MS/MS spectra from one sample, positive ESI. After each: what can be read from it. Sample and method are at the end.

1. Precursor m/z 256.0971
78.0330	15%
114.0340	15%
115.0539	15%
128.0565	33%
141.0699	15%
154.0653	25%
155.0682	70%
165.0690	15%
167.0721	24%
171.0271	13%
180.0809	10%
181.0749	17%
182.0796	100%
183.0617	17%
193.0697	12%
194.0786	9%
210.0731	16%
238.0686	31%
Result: The ion is C15H14NO3+. A better scan would help confirm this. Observed at 265 s.

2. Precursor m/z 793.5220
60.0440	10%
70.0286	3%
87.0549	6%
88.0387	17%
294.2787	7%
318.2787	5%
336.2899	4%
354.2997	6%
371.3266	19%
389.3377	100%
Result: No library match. No confident formula. Low-mass fragments fit 88.0387 C3H6NO2+, 87.0549 C3H7N2O+, 60.0440 C2H6NO+. Observed at 310 s.

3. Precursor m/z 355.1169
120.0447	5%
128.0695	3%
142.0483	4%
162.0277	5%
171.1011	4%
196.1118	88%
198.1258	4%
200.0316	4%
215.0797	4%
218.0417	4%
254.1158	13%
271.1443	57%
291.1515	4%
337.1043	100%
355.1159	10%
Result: The ion is C18H20NaO6+. Another ion of the same compound would help confirm this. Observed at 318 s.

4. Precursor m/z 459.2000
141.0774	3%
176.0443	4%
183.0971	2%
213.0529	3%
257.0804	8% [C15H13O4+]
259.0981	8%
292.0983	7%
299.0887	67% [C15H16NaO5+]
328.1269	6%
339.1195	27%
339.9461	3%
346.0955	2%
357.1313	63%
379.0496	6%
395.1789	6% [C22H28NaO5+ (loss of CH2O2 + H2O)]
441.1898	33% [C23H30NaO7+ (loss of H2O)]
459.1991	100% [C23H32NaO8+ precursor]
Result: Tentative composition C23H32NaO8+. (p = 0.51). Observed at 260 s.

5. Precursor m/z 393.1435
276.0858	3%
281.1248	10% [C15H18N2NaO2+]
291.1101	100%
292.1120	4%
309.1209	53%
Result: Tentative composition C20H22N2NaO5+. Likely class: Isoindoles and derivatives. A better scan would help confirm this. (p = 0.67). Observed at 313 s.
Possible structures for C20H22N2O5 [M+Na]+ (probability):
- Speradine D, CC(=O)CC(=O)N1C(=O)C2C(Cc3cccc4c3C2(O)C(=O)N4C)C1(C)C: 0.29
- not listed: 0.71

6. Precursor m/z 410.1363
130.1571	10%
152.0630	4%
164.0664	5% [C4H10N3O4+]
186.2213	10%
187.2263	6%
205.0775	7%
206.0833	32% [C14H10N2+•]
207.0918	7% [C14H11N2+]
217.0744	7% [C15H9N2+]
218.0608	4%
233.0699	4%
235.0858	3%
247.0873	5% [C16H11N2O+]
263.0815	100% [C16H11N2O2+]
353.0424	3%
Result: Tentative composition C21H20N3O6+. (p = 0.62). Observed at 278 s.
Possible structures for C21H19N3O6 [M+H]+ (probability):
- O=C(O)CCC(NC(=O)c1cccc(Cc2n[nH]c(=O)c3ccccc23)c1)C(=O)O (in silico): 0.07
- CC(O)C(NC(=O)c1cc2c([nH]c3ccccc32)c(-c2ccc(CO)o2)n1)C(=O)O (in silico): 0.07
- not listed: 0.86

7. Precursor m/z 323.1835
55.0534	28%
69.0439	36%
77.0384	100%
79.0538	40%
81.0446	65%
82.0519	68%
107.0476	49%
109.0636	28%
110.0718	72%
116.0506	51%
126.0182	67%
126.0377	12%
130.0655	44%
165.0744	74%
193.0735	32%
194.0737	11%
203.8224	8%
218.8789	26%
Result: Tentative composition C16H28NaO5+. Another ion of the same compound would help confirm this. Some main peaks are unassigned, so the spectrum may be mixed. Observed at 295 s.

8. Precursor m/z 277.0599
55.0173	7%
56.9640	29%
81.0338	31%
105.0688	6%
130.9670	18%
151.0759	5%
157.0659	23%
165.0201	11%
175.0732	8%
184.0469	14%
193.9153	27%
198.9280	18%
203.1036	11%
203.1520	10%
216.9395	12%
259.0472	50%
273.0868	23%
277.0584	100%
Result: The ion is C14H10N2NaO3+. Another ion of the same compound would help confirm this. Observed at 266 s.

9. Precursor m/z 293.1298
55.0538	12% [C4H7+]
56.0487	13% [C3H6N+]
77.0385	26% [C6H5+]
81.0693	9% [C6H9+]
115.0534	24% [C9H7+]
117.0697	45% [C9H9+]
127.0531	100% [C10H7+]
143.0727	12% [C10H9N+•]
144.0443	23% [C9H6NO+]
144.0812	50% [C10H10N+]
145.0646	10% [C10H9O+]
154.0646	50% [C11H8N+]
155.0489	16% [C11H7O+]
160.0765	15%
170.0616	11%
172.0745	12% [C11H10NO+]
182.0605	26% [C12H8NO+]
199.0870	18% [C12H11N2O+ (loss of C6H6O)]
Result: C18H17N2O2+; most likely C18H16N2O2 as [M+H]+. No structure assigned. A better scan would help confirm this. (p = 0.92). Observed at 275 s.
Possible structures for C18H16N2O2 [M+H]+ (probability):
- 4-({5-[(4-hydroxyphenyl)methyl]pyrazin-2-yl}methyl)phenol, Oc1ccc(Cc2cnc(Cc3ccc(O)cc3)cn2)cc1: 0.35
- Lentzeacin C, Oc1ccc(Cc2cncc(Cc3ccc(O)cc3)n2)cc1: 0.19
- not listed: 0.46

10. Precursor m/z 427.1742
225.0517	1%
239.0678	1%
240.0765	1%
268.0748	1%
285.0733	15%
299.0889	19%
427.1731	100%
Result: C22H28NaO7+; most likely C22H28O7 as [M+Na]+. No structure assigned. (p = 0.75). Observed at 308 s.
Possible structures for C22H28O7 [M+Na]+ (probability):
- Asteltoxin C, COc1cc(=O)oc(C=CC=CC=CC2OC3OC(C)C(C)(O)C3(C)C2O)c1C: 0.23
- not listed: 0.77

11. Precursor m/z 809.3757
139.0385	8% [C7H7O3+]
217.0856	4%
231.1015	17% [C14H15O3+]
259.0966	26% [C15H15O4+]
261.1130	3%
277.1058	5% [C15H17O5+]
299.1283	7% [C18H19O4+]
317.1380	6% [C18H21O5+]
405.1906	100% [C22H29O7+]
406.1937	3%
Result: Tentative composition C44H57O14+. (p = 0.69). Observed at 302 s.

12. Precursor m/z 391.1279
69.0438	17% [C3H5N2+]
69.0689	11% [C5H9+]
81.0445	15% [C4H5N2+]
82.0495	8%
85.0387	15% [C3H5N2O+]
108.0551	33%
109.0631	19% [C5H10NaO+]
110.0690	7%
130.0653	27% [C9H8N+]
131.0682	17%
163.0612	12% [C9H9NO2+•]
165.0771	16% [C9H11NO2+•]
166.0810	12%
192.0636	26%
193.0713	100%
194.0750	53%
198.1287	9%
199.1302	18%
Result: C20H20N2NaO5+; most likely C20H20N2O5 as [M+Na]+. No structure assigned. Another ion of the same compound would help confirm this. (p = 0.82). Observed at 293 s.

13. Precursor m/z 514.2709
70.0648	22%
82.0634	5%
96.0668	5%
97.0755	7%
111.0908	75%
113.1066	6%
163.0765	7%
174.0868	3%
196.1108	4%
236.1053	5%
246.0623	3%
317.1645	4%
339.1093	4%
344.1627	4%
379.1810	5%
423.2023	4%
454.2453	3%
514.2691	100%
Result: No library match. No confident formula. Low-mass fragments fit 113.1066 C6H13N2+, 111.0908 C6H11N2+, 97.0755 C5H9N2+, 70.0648 C4H8N+. Often a marker: 70.0648 (proline immonium); isomers are possible. Observed at 305 s.

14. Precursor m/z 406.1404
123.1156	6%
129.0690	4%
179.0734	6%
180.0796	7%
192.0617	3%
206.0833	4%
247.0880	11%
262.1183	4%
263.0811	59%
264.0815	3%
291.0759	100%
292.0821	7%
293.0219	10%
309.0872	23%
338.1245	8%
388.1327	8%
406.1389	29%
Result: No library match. Ranked ion formulas (unconfirmed): C20H22F2N3O2S+, score 0.41; C20H25NO6P+, score 0.29; C22H20N3O5+, score 0.21. Observed at 294 s.

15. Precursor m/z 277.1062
69.0324	23% [C4H5O+]
81.0696	17% [C6H9+]
83.0487	100% [C5H7O+]
91.0535	27% [C7H7+]
119.0487	19% [C8H7O+]
120.0424	21%
121.0633	43% [C8H9O+]
123.0807	68% [C8H11O+]
125.0701	19%
135.0033	23%
139.0405	41%
145.0627	27% [C8H10NaO+]
147.0450	27%
151.9217	28%
153.0670	18%
172.0240	26%
177.0539	26% [C10H9O3+]
214.1199	35%
Result: Tentative composition C13H18NaO5+. (p = 0.56). Observed at 261 s.

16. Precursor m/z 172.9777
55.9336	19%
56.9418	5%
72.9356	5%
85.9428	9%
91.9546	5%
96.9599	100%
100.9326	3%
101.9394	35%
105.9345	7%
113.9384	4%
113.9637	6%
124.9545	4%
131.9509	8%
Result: Reads as inorganic or metal-containing ion. (p = 0.80). Observed at 269 s.

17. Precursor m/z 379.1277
57.0325	12% [C3H5O+]
60.0436	8% [C2H6NO+]
69.0688	11% [C5H9+]
81.0696	10% [C6H9+]
93.0689	15% [C7H9+]
114.0902	10% [C6H12NO+]
134.0574	10% [C6H9NNaO+]
135.0613	12%
149.0570	5% [C7H10NaO2+]
187.0560	8% [C6H12NaO5+]
248.9871	10%
262.0720	7%
267.1110	7%
277.0938	89% [C15H14N2NaO2+]
295.1032	100% [C15H16N2NaO3+ (loss of C4H4O2)]
295.2741	5%
296.1008	15% [C16H17NaO4+•]
341.3175	4%
Result: Tentative composition C19H20N2NaO5+. Another ion of the same compound would help confirm this. (p = 0.71). Observed at 282 s.

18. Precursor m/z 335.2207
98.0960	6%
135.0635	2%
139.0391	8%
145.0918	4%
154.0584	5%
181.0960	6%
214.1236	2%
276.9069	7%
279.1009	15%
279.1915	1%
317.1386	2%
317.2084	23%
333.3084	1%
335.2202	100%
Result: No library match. No confident formula. Mass differences fit H2O to 317.2084. Low-mass fragments fit 139.0391 C7H7O3+, 98.0960 C6H12N+. Observed at 320 s.

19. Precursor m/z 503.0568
106.0631	27% [C5H9NNa+]
107.0483	72% [C7H7O+]
133.0109	48%
147.0170	20% [C5H4N2NaO2+]
151.0167	43%
158.0212	38% [C7H5NNaO2+]
163.0373	100% [C9H7O3+]
178.0629	27% [C11H9NNa+]
220.0559	19% [C9H11NNaO4+]
229.0469	53%
244.0465	74%
269.0529	22%
277.1918	25%
336.0873	19%
350.0147	17% [C15H12NO5S2+]
361.1642	16%
363.1064	37%
433.1780	32%
Result: C20H20N2NaO8S2+; most likely C20H20N2O8S2 as [M+Na]+. No structure assigned. Another ion of the same compound would help confirm this. (p = 0.83). Observed at 298 s.

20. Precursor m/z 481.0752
141.0284	6% [C5H5N2O3+]
160.0410	5% [C6H10NO2S+]
172.9714	6%
191.0461	5%
194.0791	5%
197.0280	5%
221.0687	5% [C14H9N2O+]
222.0755	5% [C11H12NO4+]
231.0148	100%
248.0551	12%
251.0655	54%
290.0880	7% [C11H16NO8+]
291.0967	10%
305.0768	9%
357.1071	7%
388.1277	12% [C19H20N2O7+•]
417.1300	8% [C20H21N2O8+ (loss of S2)]
481.0730	9% [C20H21N2O8S2+ precursor]
Result: C20H21N2O8S2+; most likely C20H20N2O8S2 as [M+H]+. No structure assigned. (p = 0.88). Observed at 301 s.
Possible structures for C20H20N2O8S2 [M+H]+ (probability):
- Gliovirin, COc1ccc(C2SSC34CC56OC5C=CC(O)C6ON3C(=O)C2NC4=O)c(O)c1OC: 0.32
- COc1ccc(C=C2NC(=O)C34CC5(O)C(O)C=CC(SS3)C5ON4C2=O)c(O)c1OC: 0.08
- COc1cc(C2SSC34CC56OC5C=CC(O)C6ON3C(=O)C2N=C4O)cc(O)c1OC: 0.06
- not listed: 0.54

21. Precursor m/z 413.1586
115.0531	4% [C9H7+]
145.0489	4% [C6H9O4+]
167.0904	3% [C6H15O5+]
225.0490	5%
254.0239	16%
268.0722	3%
273.0743	5%
285.0722	63% [C14H14NaO5+]
286.8366	2%
292.1174	3%
295.1532	3% [C16H23O5+]
296.1649	5%
395.1090	5%
395.1715	8%
410.9207	3%
411.3552	4%
413.1564	100% [C21H26NaO7+ precursor]
Result: Tentative composition C21H26NaO7+. (p = 0.55). Observed at 283 s.

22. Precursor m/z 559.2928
105.0692	93% [C8H9+]
106.0638	64% [C7H8N+]
131.0491	21% [C9H7O+]
148.0753	14% [C9H10NO+]
189.1029	25% [C11H13N2O+]
190.0858	20% [C11H12NO2+]
206.1180	45% [C12H16NO2+]
248.1280	44% [C14H18NO3+]
265.1552	100% [C14H21N2O3+]
278.1168	35% [C18H16NO2+]
291.1346	12% [C15H19N2O4+]
295.1440	15% [C18H19N2O2+]
321.1226	32% [C19H17N2O3+]
337.1550	54% [C20H21N2O3+]
425.1827	13%
438.2016	21%
454.2336	38%
559.2909	84% [C32H39N4O5+ precursor]
Result: C32H39N4O5+; most likely C32H38N4O5 as [M+H]+. No structure assigned. (p = 0.88). Observed at 263 s.
Possible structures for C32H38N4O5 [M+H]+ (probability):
- CC(C)C(NC(=O)CC(NC(=O)CC(NC(=O)CC(N)c1ccccc1)c1ccccc1)c1ccccc1)C(=O)O (in silico): 0.20
- not listed: 0.80

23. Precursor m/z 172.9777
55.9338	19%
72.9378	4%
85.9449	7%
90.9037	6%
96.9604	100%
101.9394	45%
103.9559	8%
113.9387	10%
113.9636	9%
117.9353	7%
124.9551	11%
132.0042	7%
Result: Reads as inorganic or metal-containing ion. (p = 0.80). Observed at 294 s.

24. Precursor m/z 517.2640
72.0797	22% [C4H10N+]
95.0487	20% [C6H7O+]
159.0542	13% [C9H7N2O+]
166.1225	21% [C10H16NO+]
177.1008	33% [C10H13N2O+]
186.2206	44% [C12H28N+]
188.1051	9%
194.1173	11% [C11H16NO2+]
217.0767	10%
233.1233	11% [C8H17N4O4+]
234.1096	10% [C11H17NNaO3+]
257.1252	9%
287.1739	76%
314.1797	9%
333.1800	30%
372.2248	17%
388.2211	100%
499.2527	10% [C24H36N4NaO6+ (loss of H2O)]
Result: Tentative composition C24H38N4NaO7+. (p = 0.50). Observed at 264 s.

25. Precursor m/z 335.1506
41.0369	17%
53.0382	30% [C4H5+]
55.0171	37% [C3H3O+]
57.0326	100% [C3H5O+]
69.0330	35% [C4H5O+]
75.0434	29% [C3H7O2+]
77.0386	26% [C6H5+]
81.0323	49% [C5H5O+]
83.0486	34% [C5H7O+]
91.0528	18% [C7H7+]
103.0527	41% [C8H7+]
107.0485	20% [C7H7O+]
108.0560	18% [C7H8O+•]
115.0543	26% [C9H7+]
123.0440	16% [C7H7O2+]
125.0584	18% [C7H9O2+]
183.0806	27% [C13H11O+]
201.0917	18% [C13H13O2+]
Result: C18H23O6+; most likely C18H22O6 as [M+H]+. No structure assigned. (p = 0.77). Observed at 260 s.

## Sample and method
The study covers: Aspergillus parvulus, Aspergillus christenseniae, Talaromyces islandicus, Penicillium cf. griseofulvum
Instrument: 6545 Q-TOF LC/MS
Project: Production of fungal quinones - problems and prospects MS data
